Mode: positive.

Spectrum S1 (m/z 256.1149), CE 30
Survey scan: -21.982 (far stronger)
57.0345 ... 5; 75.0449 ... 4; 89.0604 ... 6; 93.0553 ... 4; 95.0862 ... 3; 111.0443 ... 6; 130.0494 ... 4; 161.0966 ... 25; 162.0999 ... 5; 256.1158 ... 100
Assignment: Composition C10H19NNaO5+; not identified further. This ion alone may not settle the call. Eluted at 6.4 min.

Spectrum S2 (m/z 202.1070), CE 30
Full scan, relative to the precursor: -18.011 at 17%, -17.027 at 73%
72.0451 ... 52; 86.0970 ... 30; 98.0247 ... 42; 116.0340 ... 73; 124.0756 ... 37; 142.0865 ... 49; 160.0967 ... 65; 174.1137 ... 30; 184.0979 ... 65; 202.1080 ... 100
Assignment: [M+H-H2O]+ of C9H17NO5; probably pantothenic acid, CC(C)(CO)C(O)C(=O)NCCC(=O)O or a near isomer. Confidence 0.79. Eluted at 6.4 min.
Chance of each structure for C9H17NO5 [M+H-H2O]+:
  pantothenic acid, CC(C)(CO)C(O)C(=O)NCCC(=O)O (0.45)
  not listed (0.55)

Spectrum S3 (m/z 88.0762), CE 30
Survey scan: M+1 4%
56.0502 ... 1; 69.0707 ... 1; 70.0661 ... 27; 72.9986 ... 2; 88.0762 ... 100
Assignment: Composition C4H10NO+; not identified further. Confidence 0.92. Eluted at 6.4 min.
Chance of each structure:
  Diethanolamine, OCCNCCO as [M+H-H2O]+ (0.28)
  1,2-dimethylaziridin-2-ol, CN1CC1(C)O as [M+H]+ (0.05)
  2-(1-Aziridinyl)ethanol, OCCN1CC1 as [M+H]+ (0.04)
  not listed (0.63)

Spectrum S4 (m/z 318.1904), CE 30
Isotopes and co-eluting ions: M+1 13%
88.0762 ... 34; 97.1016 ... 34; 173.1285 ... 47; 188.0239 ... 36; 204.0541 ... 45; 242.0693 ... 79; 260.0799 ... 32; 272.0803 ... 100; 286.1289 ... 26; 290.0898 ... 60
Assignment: Ion formula probably C15H28NO6+. A better scan would help confirm this. Much of the strong signal is not assigned to this ion. Eluted at 6.4 min.

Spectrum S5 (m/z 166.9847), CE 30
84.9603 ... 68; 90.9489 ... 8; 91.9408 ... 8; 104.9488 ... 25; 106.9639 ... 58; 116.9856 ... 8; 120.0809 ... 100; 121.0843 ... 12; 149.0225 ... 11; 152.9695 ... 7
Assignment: Reads as inorganic or metal-containing ion. Confidence 0.80. Eluted at 6.4 min.

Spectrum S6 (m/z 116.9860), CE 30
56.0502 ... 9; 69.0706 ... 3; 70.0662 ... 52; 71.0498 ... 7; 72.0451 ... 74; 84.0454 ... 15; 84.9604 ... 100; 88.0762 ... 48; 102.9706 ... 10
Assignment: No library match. No formula scored well. Precursor loses CH4O to 84.9604. Eluted at 6.5 min.

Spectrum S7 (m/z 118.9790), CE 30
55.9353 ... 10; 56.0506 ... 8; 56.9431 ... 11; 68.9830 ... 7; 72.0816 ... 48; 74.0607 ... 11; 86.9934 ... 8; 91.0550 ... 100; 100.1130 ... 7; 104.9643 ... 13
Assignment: Reads as inorganic or metal-containing ion. A better scan would help confirm this. Confidence 0.78. Eluted at 6.5 min.

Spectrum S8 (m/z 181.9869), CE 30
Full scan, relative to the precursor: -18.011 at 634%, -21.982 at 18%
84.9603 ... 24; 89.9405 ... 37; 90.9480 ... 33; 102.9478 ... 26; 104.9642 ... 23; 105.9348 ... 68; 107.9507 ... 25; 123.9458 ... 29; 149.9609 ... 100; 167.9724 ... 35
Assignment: Reads as inorganic or metal-containing ion. Confidence 0.80. Eluted at 6.5 min.

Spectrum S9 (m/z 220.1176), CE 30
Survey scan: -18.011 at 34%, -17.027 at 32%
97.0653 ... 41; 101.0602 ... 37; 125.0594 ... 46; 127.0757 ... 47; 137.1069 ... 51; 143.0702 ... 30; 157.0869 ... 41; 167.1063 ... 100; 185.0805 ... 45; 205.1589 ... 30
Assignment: Ion C9H18NO5+, likely [M+NH4]+ of C9H14O5; structure open. Confidence 0.96. Eluted at 6.5 min.

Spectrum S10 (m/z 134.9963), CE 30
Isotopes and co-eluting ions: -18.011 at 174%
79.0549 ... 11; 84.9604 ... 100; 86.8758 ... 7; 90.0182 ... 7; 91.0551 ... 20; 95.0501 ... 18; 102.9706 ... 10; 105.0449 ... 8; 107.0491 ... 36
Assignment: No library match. No formula scored well. Eluted at 6.5 min.

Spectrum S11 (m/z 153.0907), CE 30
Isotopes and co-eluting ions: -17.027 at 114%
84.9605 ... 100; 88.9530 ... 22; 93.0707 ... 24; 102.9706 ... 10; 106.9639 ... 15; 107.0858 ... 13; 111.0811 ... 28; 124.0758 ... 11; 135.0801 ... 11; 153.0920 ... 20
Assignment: Ion C9H13O2+, likely [M+H]+ of C9H12O2; structure open. Much of the strong signal is not assigned to this ion. Eluted at 6.5 min.

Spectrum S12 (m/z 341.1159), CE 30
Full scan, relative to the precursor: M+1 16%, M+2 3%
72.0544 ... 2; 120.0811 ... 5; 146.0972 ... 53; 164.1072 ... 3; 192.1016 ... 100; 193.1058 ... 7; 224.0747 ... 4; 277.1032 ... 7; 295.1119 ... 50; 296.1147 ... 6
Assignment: Ion C15H21N2O5S+, likely [M+H]+ of C15H20N2O5S; structure open. Confidence 1.00. Eluted at 6.5 min.
Chance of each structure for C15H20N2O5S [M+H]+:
  CC(NC(Cc1ccccc1)C(=O)O)C(=O)NC(CS)C(=O)O (in silico) (0.15)
  CC(NC(Cc1ccccc1)C(=O)NC(CS)C(=O)O)C(=O)O (in silico) (0.04)
  not listed (0.81)

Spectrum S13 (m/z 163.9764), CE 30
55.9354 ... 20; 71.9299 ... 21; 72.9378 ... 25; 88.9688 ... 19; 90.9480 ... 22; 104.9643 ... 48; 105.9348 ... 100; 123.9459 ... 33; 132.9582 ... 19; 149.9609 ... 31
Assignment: Reads as inorganic or metal-containing ion. Confidence 0.80. Eluted at 6.5 min.

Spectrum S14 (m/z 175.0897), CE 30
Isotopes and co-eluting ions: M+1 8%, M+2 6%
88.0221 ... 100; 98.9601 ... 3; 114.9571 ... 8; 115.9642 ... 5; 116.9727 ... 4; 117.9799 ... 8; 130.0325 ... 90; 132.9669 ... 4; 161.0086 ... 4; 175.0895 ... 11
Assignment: Ion C7H15N2OS+, likely [M+H]+ of C7H14N2OS; structure open. Confidence 0.89. Eluted at 6.5 min.
Chance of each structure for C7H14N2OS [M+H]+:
  N,N-dimethylmorpholine-4-carbothioamide, CN(C)C(=S)N1CCOCC1 (0.37)
  not listed (0.63)

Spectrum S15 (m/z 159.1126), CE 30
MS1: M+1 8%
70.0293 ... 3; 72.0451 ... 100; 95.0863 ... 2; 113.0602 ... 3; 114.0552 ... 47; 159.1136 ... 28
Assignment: Tentatively N,N-dimethylmorpholine-4-carboxamide, CN(C)C(=O)N1CCOCC1 or a related isomer (C7H14N2O2, [M+H]+). Confidence 0.51. Eluted at 6.5 min.
Chance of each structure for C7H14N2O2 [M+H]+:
  N,N-dimethylmorpholine-4-carboxamide, CN(C)C(=O)N1CCOCC1 (0.39)
  not listed (0.61)

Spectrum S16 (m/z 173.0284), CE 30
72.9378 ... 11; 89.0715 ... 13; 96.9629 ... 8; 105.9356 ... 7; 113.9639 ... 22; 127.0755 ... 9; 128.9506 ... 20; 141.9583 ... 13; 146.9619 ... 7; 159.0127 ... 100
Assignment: Reads as inorganic or metal-containing ion. Confidence 0.80. Eluted at 6.5 min.

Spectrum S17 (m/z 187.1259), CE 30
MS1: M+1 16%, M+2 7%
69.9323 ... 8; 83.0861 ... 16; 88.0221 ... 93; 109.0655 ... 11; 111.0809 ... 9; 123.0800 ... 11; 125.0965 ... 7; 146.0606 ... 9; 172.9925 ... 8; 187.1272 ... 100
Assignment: Ion formula probably C9H19N2S+. A better scan would help confirm this. Confidence 0.72. Eluted at 6.5 min.
Chance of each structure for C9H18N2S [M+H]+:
  3-cyclohexyl-1,1-dimethylthiourea, CN(C)C(=S)NC1CCCCC1 (0.28)
  not listed (0.72)

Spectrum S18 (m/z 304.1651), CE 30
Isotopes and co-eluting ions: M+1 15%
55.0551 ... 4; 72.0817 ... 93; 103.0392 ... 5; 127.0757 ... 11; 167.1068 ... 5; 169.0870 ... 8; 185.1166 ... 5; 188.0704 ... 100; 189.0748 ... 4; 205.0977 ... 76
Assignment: [M+H]+ of C16H21N3O3; probably Val-trp, CC(C)C(N)C(=O)NC(Cc1c[nH]c2ccccc12)C(=O)O or a near isomer. Class: Carboxylic acids and derivatives. Confidence 0.86. Eluted at 6.5 min.
Chance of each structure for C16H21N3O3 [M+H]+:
  Val-trp, CC(C)C(N)C(=O)NC(Cc1c[nH]c2ccccc12)C(=O)O (0.86)
  not listed (0.14)

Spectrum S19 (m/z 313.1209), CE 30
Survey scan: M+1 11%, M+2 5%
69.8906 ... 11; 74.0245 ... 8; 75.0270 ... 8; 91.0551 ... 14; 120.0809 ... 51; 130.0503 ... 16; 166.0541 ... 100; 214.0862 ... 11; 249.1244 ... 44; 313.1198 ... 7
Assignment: Tentatively CS(=O)CCC(NC(=O)C(N)Cc1ccccc1)C(=O)O or a related isomer (C14H20N2O4S, [M+H]+). Class: Carboxylic acids and derivatives. Confidence 0.66. Eluted at 6.5 min.
Chance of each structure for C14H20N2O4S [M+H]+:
  CS(=O)CCC(NC(=O)C(N)Cc1ccccc1)C(=O)O (0.66)
  not listed (0.34)

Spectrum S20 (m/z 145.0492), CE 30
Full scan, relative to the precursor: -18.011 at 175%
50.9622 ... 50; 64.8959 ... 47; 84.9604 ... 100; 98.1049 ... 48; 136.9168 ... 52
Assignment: Ion formula probably C6H9O4+. Possibly formed in the source. Much of the strong signal is not assigned to this ion. Eluted at 6.6 min.

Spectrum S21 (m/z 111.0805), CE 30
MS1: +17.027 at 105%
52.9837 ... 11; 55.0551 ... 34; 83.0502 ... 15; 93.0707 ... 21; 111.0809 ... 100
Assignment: Ion formula probably C7H11O+. Confidence 0.89. Eluted at 6.6 min.
Chance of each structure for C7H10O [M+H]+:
  6-ethenyl-3,6-dihydro-2H-pyran, C=CC1C=CCCO1 (0.10)
  4-methylhexa-1,4-dien-3-one, C=CC(=O)C(C)=CC (0.04)
  hepta-1,4-dien-3-one, C=CC(=O)C=CCC (0.03)
  not listed (0.83)

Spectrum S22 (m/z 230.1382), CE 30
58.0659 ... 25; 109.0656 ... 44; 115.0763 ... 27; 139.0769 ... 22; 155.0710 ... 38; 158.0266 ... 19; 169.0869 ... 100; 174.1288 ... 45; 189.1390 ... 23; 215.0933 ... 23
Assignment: Ion formula probably C11H20NO4+. Confidence 0.82. Eluted at 6.6 min.
Chance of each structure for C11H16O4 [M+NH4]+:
  Gulypyrone A, COc1cc(=O)oc(C(C)C(C)O)c1C (0.11)
  not listed (0.89)

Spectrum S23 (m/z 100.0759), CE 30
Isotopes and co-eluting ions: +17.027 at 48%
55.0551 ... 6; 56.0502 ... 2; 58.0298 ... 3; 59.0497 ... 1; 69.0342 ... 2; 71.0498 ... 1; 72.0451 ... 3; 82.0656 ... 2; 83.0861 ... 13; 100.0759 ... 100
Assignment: Ion formula probably C5H10NO+. Confidence 0.85. Eluted at 6.6 min.

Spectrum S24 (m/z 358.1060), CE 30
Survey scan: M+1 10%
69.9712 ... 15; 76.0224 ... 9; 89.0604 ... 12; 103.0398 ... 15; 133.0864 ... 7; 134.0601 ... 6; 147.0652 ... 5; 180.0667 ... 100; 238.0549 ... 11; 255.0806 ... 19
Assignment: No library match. Ranked ion formulas (unconfirmed): C14H20N3O6S+ (66% of fragment height). By mass alone: 134.0601 C8H8NO+, 133.0864 C6H13O3+, 103.0398 C4H7O3+, 89.0604 C4H9O2+. Eluted at 6.6 min.

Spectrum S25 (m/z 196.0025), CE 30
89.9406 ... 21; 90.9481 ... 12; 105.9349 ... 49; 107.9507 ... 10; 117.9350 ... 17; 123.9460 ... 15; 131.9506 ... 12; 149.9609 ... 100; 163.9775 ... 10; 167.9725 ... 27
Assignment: Reads as inorganic or metal-containing ion. Confidence 0.80. Eluted at 6.6 min.

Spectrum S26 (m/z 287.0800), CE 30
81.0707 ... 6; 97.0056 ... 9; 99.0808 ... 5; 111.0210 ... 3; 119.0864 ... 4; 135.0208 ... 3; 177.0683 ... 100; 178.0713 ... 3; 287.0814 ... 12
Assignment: Likely CCC1(COP(C)(=O)OC)COP(C)(=O)OC1 (C9H20O6P2, [M+H]+). Confidence 0.78. Eluted at 6.6 min.
Chance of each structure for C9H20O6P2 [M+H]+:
  CCC1(COP(C)(=O)OC)COP(C)(=O)OC1 (0.78)
  not listed (0.22)

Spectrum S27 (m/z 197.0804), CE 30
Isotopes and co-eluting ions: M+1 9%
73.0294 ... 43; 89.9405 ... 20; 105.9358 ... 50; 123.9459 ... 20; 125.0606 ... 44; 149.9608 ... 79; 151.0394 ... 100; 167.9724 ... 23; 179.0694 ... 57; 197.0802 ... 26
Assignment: Ion C10H13O4+, likely [M+H]+ of C10H12O4; structure open. Eluted at 6.7 min.

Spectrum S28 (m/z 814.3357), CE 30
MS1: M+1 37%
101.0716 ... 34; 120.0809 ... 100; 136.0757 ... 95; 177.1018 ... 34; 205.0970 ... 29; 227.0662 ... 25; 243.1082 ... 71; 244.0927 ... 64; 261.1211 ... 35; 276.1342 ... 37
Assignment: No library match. No formula scored well. By mass alone: 136.0757 C8H10NO+, 120.0809 C8H10N+, 101.0716 C4H9N2O+. Often a marker: 136.0757 (tyrosine immonium), 120.0809 (phenylalanine immonium); isomers are possible. Eluted at 6.7 min.

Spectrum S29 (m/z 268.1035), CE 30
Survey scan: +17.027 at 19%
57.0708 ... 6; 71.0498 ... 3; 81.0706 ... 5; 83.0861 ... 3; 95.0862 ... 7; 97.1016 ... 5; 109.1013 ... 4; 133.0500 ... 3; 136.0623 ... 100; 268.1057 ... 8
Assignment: [M+H]+ of C10H13N5O4; probably Adenosine, Nc1ncnc2c1ncn2C1OC(CO)C(O)C1O or a near isomer. Class: Purine nucleosides. Confidence 0.79. Eluted at 6.7 min.
Chance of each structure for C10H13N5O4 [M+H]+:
  Adenosine, Nc1ncnc2c1ncn2C1OC(CO)C(O)C1O (0.39)
  not listed (0.61)

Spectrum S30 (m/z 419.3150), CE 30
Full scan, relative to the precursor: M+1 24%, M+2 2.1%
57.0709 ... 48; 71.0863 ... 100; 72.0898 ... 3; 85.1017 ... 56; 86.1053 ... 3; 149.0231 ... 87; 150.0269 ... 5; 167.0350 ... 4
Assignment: Ion C26H43O4+, likely [M+H]+ of C26H42O4; structure open. The call may need more than this one scan. Confidence 0.71. Eluted at 6.7 min.

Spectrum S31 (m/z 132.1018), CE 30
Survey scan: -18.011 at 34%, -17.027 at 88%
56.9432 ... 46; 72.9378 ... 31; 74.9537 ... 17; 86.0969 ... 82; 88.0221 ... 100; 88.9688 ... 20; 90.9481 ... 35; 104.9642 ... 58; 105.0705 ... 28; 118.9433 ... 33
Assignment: Composition C6H14NO2+; not identified further. Much of the strong signal is not assigned to this ion. Eluted at 6.7 min.

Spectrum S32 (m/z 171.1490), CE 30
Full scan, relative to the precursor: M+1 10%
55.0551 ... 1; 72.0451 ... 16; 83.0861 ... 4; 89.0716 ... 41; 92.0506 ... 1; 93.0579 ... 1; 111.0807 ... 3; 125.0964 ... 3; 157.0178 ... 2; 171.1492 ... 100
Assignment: [M+H]+ of C9H18N2O; best candidate, uncertain: 3-Cyclohexyl-1,1-dimethylurea, CN(C)C(=O)NC1CCCCC1. Confidence 0.65. Eluted at 6.7 min.
Chance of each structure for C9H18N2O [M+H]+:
  3-Cyclohexyl-1,1-dimethylurea, CN(C)C(=O)NC1CCCCC1 (0.65)
  not listed (0.35)

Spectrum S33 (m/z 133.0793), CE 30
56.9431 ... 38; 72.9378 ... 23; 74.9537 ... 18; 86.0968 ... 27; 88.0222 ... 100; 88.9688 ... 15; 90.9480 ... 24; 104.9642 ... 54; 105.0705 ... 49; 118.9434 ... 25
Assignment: Ion formula probably C5H13N2S+. Much of the strong signal is not assigned to this ion. Eluted at 6.7 min.

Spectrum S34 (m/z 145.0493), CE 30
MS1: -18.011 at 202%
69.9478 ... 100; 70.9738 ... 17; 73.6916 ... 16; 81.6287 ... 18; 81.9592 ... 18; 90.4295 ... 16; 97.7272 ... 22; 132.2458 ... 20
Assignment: Ion formula probably C6H9O4+. Much of the strong signal is not assigned to this ion. Eluted at 6.7 min.

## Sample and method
Organism or sample type: Homo sapiens
Instrument: Agilent 6545 QTOF
Preparation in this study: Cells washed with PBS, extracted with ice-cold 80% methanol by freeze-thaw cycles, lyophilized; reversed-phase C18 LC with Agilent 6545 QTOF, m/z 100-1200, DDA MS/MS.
Run details: material: breast cancer cells; extract: 80% methanol; strain: MDA-MB-231; genotype: KDM2B knockdown (shKDM2B); chromatography: Reversed phase; Agilent InfityLab Poroshell 120 SB-C18 (100 x 2.1mm, 2.7um)
Data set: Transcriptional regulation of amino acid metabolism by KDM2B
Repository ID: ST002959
